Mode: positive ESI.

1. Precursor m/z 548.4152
229.1799	100	C13H25O3+
172.1333	60	C9H18NO2+
154.1229	41	C9H16NO+
199.1329	29	C11H19O3+
250.1803	28	C15H24NO2+
115.0756	27	C6H11O2+
137.0962	24	C9H13O+
117.0911	23	C6H13O2+
251.1832	23
173.1366	21
109.1012	20	C8H13+
548.4143	20	precursor
107.0855	17	C8H11+
97.0650	15	C6H9O+
95.0857	15	C7H11+
155.1261	15
163.0752	15	C10H11O2+
81.0701	13	C6H9+
93.0699	13	C7H9+
268.1907	12	C15H26NO3+
85.1012	12	C6H13+
121.1010	12	C9H13+
427.3060	11
269.1950	11
85.0649	11	C5H9O+
131.0854	10	C10H11+
89.0599	10
119.0856	9	C9H11+
Tentative composition C27H59NNaO8+. Another ion of the same compound would help confirm this. Eluted at 668 s.

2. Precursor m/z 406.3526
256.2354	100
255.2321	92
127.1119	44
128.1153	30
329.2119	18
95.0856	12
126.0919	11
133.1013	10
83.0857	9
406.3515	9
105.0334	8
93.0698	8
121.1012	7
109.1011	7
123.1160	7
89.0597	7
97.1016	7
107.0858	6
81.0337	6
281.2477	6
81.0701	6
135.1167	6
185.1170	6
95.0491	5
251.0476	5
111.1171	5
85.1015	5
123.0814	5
Tentative composition C22H48NO5+. Another ion of the same compound would help confirm this. Some main peaks are unassigned, so the spectrum may be mixed. Eluted at 669 s.

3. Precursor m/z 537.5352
282.2793	100	C18H36NO+
281.2953	28	C18H37N2+
299.3058	20	C18H39N2O+
537.5354	7	precursor
310.3106	1
254.2482	1
Likely N-[2-(hexadecanoylamino)ethyl]hexadecanamide, CCCCCCCCCCCCCCCC(=O)NCCNC(=O)CCCCCCCCCCCCCCC or a close isomer (C34H68N2O2, [M+H]+). Class: Fatty Acyls. Eluted at 673 s.
Chance of each structure for C34H68N2O2 [M+H]+: N-[2-(hexadecanoylamino)ethyl]hexadecanamide, CCCCCCCCCCCCCCCC(=O)NCCNC(=O)CCCCCCCCCCCCCCC: 73%; 2-hexyl-N-[2-(2-hexyldecanoylamino)ethyl]decanamide, CCCCCCCCC(CCCCCC)C(=O)NCCNC(=O)C(CCCCCC)CCCCCCCC: 4%; other: 23%

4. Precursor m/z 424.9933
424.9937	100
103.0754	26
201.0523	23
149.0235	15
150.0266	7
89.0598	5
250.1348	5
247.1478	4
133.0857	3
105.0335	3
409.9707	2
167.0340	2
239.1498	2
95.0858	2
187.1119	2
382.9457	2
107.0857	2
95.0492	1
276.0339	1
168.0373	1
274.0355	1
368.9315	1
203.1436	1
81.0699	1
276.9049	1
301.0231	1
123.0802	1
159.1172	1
By mass alone: 133.0857 C6H13O3+, 107.0857 C8H11+, 103.0754 C5H11O2+, 95.0858 C7H11+, 95.0492 C6H7O+, 89.0598 C4H9O2+. Often a marker: 89.0598 (polyethylene glycol unit); isomers are possible. Formula: undetermined. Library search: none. Eluted at 674 s.

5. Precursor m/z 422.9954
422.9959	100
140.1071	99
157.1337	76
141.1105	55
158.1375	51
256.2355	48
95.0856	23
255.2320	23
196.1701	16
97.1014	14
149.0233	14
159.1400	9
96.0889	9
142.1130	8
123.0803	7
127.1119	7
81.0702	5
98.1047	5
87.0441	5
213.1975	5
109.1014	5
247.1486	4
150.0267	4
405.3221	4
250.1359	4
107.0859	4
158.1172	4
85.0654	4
By mass alone: 157.1337 C8H17N2O+, 140.1071 C8H14NO+, 127.1119 C8H15O+, 123.0803 C8H11O+, 97.1014 C7H13+, 95.0856 C7H11+, 81.0702 C6H9+. Formula: undetermined. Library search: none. Eluted at 674 s.

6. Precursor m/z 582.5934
282.2793	100	C18H36NO+
281.2953	33	C18H37N2+
299.3058	26	C18H39N2O+
537.5356	24	C34H69N2O2+ (loss of C2H7N)
255.2319	6	C16H31O2+
172.1332	2
154.1226	2
229.1796	1
283.2611	1
173.1365	1
107.0852	1
131.0856	1
95.0856	1
Ion C36H76N3O2+, likely [M+NH4]+ of C36H72N2O2; structure open. Eluted at 675 s.
Chance of each structure for C36H72N2O2 [M+NH4]+: N-[2-(hexadecanoylamino)ethyl]octadecanamide, CCCCCCCCCCCCCCCCCC(=O)NCCNC(=O)CCCCCCCCCCCCCCC: 61%; other: 39%

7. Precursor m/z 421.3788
140.1070	100	C8H14NO+
157.1337	99	C8H17N2O+
95.0856	16	C7H11+
97.1013	9	C7H13+
123.0808	4
171.1372	4
421.3763	3	precursor
122.0964	3
81.0702	2
200.1362	2
172.1413	2
109.1013	2
121.1011	2
135.1159	1
79.0545	1
154.1227	1
112.1122	1
199.1328	1
153.0914	1
93.0700	1
105.0699	1
109.0649	1
97.0649	1
Tentative composition C26H49N2O2+. Eluted at 676 s.

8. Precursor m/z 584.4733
89.0598	100	C4H9O2+
133.0860	72	C6H13O3+
371.2278	34	C16H35O9+
177.1122	22	C8H17O4+
87.0442	5	C4H7O2+
283.1750	4	C12H27O7+
327.2014	4
283.2820	3
221.1375	2
107.0703	2
539.5396	2
584.4731	2	precursor
131.0703	2
195.1226	1
154.1230	1
284.2853	1
85.1012	1
109.1011	1
239.1489	1
151.0966	1
107.0854	1
85.0650	1
175.0969	1
95.0855	1
117.0909	1
Tentatively CCCCCCCCCCCCCCOCCOCCOCCOCCOCCOCCOCCOCCO or a related isomer (C30H62O9, [M+NH4]+). Class: Organooxygen compounds. Eluted at 679 s.
Chance of each structure for C30H62O9 [M+NH4]+: CCCCCCCCCCCCCCOCCOCCOCCOCCOCCOCCOCCOCCO: 60%; other: 40%

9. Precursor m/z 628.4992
89.0598	100	C4H9O2+
133.0860	76	C6H13O3+
415.2537	26	C18H39O10+
177.1123	22	C8H17O4+
87.0443	6	C4H7O2+
131.0707	4	C6H11O3+
221.1382	4
327.2013	3
628.4961	3	precursor
283.1753	3
371.2272	2
163.0759	2
107.0704	2
95.0857	2
93.0698	2
85.0650	2
172.1335	2
239.1477	2
229.1792	2
175.0958	1
81.0702	1
117.0911	1
109.1014	1
107.0855	1
123.0807	1
85.1016	1
149.0966	1
Tentatively CCCCCCCCCCCCCCOCCOCCOCCOCCOCCOCCOCCOCCOCCO or a related isomer (C32H66O10, [M+NH4]+). Class: Organooxygen compounds. Eluted at 680 s.
Chance of each structure for C32H66O10 [M+NH4]+: CCCCCCCCCCCCCCOCCOCCOCCOCCOCCOCCOCCOCCOCCO: 65%; other: 35%

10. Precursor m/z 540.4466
89.0598	100
133.0860	81
327.2016	49	C14H31O8+
177.1122	19
154.1228	16	C9H16NO+
171.1493	15
435.3949	11
283.1753	4	C12H27O7+
239.1487	4	C10H23O6+
87.0442	3
221.1385	3
109.1013	3
195.1225	2
101.0598	2
540.4457	2	precursor
131.0701	2
107.0701	2
107.0857	1
151.0966	1
95.0855	1
229.1805	1
85.1014	1
75.1000	1
167.1063	1
119.0858	1
411.2940	1
131.0857	1
418.3697	1
Tentatively CCCCCCCCCCCCCCOCCOCCOCCOCCOCCOCCOCCO or a related isomer (C28H58O8, [M+NH4]+). Class: Organooxygen compounds. Eluted at 680 s.
Chance of each structure for C28H58O8 [M+NH4]+: CCCCCCCCCCCCCCOCCOCCOCCOCCOCCOCCOCCO: 59%; other: 41%

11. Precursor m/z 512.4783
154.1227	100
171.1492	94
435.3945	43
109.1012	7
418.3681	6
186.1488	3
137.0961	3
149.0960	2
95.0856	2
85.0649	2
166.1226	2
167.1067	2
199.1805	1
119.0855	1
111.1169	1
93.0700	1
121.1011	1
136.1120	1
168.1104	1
Tentative formulas, best first: C30H62N3O3+ (score 0.78, explains 93%). Top candidate: [M+H]+ of C30H61N3O3. Under C30H62N3O3+: peaks explained: 435.3945 C27H51N2O2+, 171.1492 C9H19N2O+, 154.1227 C9H16NO+, 109.1012 C8H13+. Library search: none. Eluted at 681 s.

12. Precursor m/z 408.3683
195.1228	100	C8H19O5+
89.0598	80
133.0860	47
126.0914	9
151.0965	9	C6H15O4+
177.1123	8
107.0704	7	C4H11O3+
144.1019	6
81.0701	2
127.0753	2
85.1013	2
98.0967	2
83.0856	1
85.0650	1
Tentatively 2-[2-[2-(2-tetradecoxyethoxy)ethoxy]ethoxy]ethanol, CCCCCCCCCCCCCCOCCOCCOCCOCCO or a related isomer (C22H46O5, [M+NH4]+). Class: Organooxygen compounds. Eluted at 682 s.
Chance of each structure for C22H46O5 [M+NH4]+: 2-[2-[2-(2-tetradecoxyethoxy)ethoxy]ethoxy]ethanol, CCCCCCCCCCCCCCOCCOCCOCCOCCO: 64%; other: 36%

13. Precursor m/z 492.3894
283.2633	100	C18H35O2+
153.1387	75
213.1486	42	C12H21O3+
134.0966	40	C9H12N+
199.1331	34	C11H19O3+
135.1001	18
81.0701	17	C6H9+
109.1012	16	C8H13+
95.0855	15	C7H11+
228.1601	15	C12H22NO3+
107.0855	11	C8H11+
85.0650	11	C5H9O+
93.0700	10	C7H9+
99.0804	10	C6H11O+
237.1844	9	C15H25O2+
133.1011	9	C10H13+
163.0752	9	C10H11O2+
153.0909	8	C9H13O2+
98.0964	8	C6H12N+
109.0647	8	C7H9O+
210.1858	8	C13H24NO+
168.1385	8	C10H18NO+
112.0754	7	C6H10NO+
121.1013	7	C9H13+
135.1169	7	C10H15+
123.1170	7	C9H15+
385.2952	7
139.1121	7	C9H15O+
Tentative composition C26H54NO7+. Another ion of the same compound would help confirm this. Eluted at 683 s.

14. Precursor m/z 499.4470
158.1177	100	C8H16NO2+
140.1070	60	C8H14NO+
95.0856	13	C7H11+
422.3630	12	C26H48NO3+ (loss of C3H11NO)
97.1013	5	C7H13+
404.3526	4	C26H46NO2+ (loss of C3H13NO2)
186.1489	3
123.0805	3
282.2795	2
141.0911	2
159.1018	2
122.0965	1
Tentative composition C29H59N2O4+. Class: Fatty Acyls. Eluted at 684 s.

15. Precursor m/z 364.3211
82.0653	100	C5H8N+
100.0757	47	C5H10NO+
89.0598	30
83.0493	23	C5H7O+
151.0966	20
133.0860	8
347.3160	5
85.1013	5	C6H13+
364.3218	3	precursor
107.0703	2
83.0856	1
The ion is C23H42NO2+. This scan alone may not settle the call. Eluted at 686 s.

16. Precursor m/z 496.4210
89.0598	100
133.0860	57
107.0856	55	C8H11+
283.1753	39	C12H27O7+
151.1119	26	C10H15O+
479.3951	17	C26H55O7+ (loss of NH3)
108.0890	17
177.1124	15
85.1013	15	C6H13+
230.1834	11
169.1224	11	C10H17O2+
229.1797	10	C13H25O3+
231.1856	8
285.2787	8
170.1156	7
283.2814	7
123.1170	6	C9H15+
152.1158	6
97.1014	5	C7H13+
199.1331	4	C11H19O3+
282.2793	4
187.1446	4
95.0494	4
117.0911	4
111.1170	4
95.0855	4
83.0858	4
109.1013	3
Ion C26H58NO7+, likely [M+NH4]+ of C26H54O7; structure open. Eluted at 686 s.
Chance of each structure for C26H54O7 [M+NH4]+: 3,6,9,12,15,18-Hexaoxadotriacontan-1-ol, CCCCCCCCCCCCCCOCCOCCOCCOCCOCCOCCO: 38%; other: 62%

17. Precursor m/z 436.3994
154.1228	100	C9H16NO+
172.1338	59	C9H18NO2+
255.2321	46
171.1494	29
155.1263	20
109.1013	16	C8H13+
89.0598	15
391.3420	14	C22H47O5+ (loss of C2H7N)
172.1528	12
436.3968	8	precursor
195.1228	8	C8H19O5+
133.0860	7
137.0961	7	C9H13O+
95.0856	6	C7H11+
155.1078	4
119.0854	4	C9H11+
93.0702	3
136.1125	3
87.0444	3
81.0704	3
111.1172	2
83.0860	2
418.3691	2
419.3728	2
177.1126	2
97.0649	2
107.0861	2
101.0599	2
Tentative composition C24H54NO5+. Eluted at 687 s.

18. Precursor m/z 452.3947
89.0598	100
133.0860	59
107.0856	40	C8H11+
239.1491	36	C10H23O6+
108.0889	25
435.3679	23	C24H51O6+ (loss of NH3)
85.1013	14	C6H13+
177.1122	10
152.1156	8
151.1115	7	C10H15O+
151.0972	5	C6H15O4+
109.0924	4
97.1013	4	C7H13+
83.0858	4
195.1226	4
123.1166	3
285.2784	3
95.0492	3
169.1228	3
169.1418	3
153.0914	3
81.0701	2
153.1178	2
117.0911	2
95.0855	2
93.0701	2
85.0648	2
109.1012	2
Tentatively CCCCCCCCCCCCCCOCCOCCOCCOCCOCCO or a related isomer (C24H50O6, [M+NH4]+). Class: Organooxygen compounds. Eluted at 687 s.
Chance of each structure for C24H50O6 [M+NH4]+: CCCCCCCCCCCCCCOCCOCCOCCOCCOCCO: 22%; other: 78%

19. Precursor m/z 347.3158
89.0598	100
151.0968	39	C6H15O4+ (loss of C14H28)
133.0860	22
85.1013	20	C6H13+
107.0705	6	C4H11O3+
97.1014	3
83.0856	2
347.3188	1	precursor
111.1161	1
280.2146	1
162.1405	1
300.9027	1
Likely 2-[2-(2-tetradecoxyethoxy)ethoxy]ethanol, CCCCCCCCCCCCCCOCCOCCOCCO or a close isomer (C20H42O4, [M+H]+). Class: Organooxygen compounds. Eluted at 688 s.
Chance of each structure for C20H42O4 [M+H]+: 2-[2-(2-tetradecoxyethoxy)ethoxy]ethanol, CCCCCCCCCCCCCCOCCOCCOCCO: 72%; other: 28%

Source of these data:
Source given for the study: environmental samples
Mass spectrometer: Q Exactive
Study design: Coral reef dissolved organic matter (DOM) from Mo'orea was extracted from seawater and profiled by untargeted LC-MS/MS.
Setting: coral reef, Mo'orea
Method: Q Exactive LC-MS/MS, PPL extract
Material: seawater DOM (PPL extract)
Dataset: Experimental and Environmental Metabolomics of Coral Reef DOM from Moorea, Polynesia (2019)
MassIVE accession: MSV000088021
